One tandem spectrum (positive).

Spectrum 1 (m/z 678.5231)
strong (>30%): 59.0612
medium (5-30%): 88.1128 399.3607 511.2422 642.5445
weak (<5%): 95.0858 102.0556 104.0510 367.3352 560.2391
Fragments with one fitting formula: 88.1128 C5H14N+, 59.0612 C2H7N2+. Formula: undetermined. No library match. tR 10.6 min.

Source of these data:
Run details: run type: pooled QC
Dataset: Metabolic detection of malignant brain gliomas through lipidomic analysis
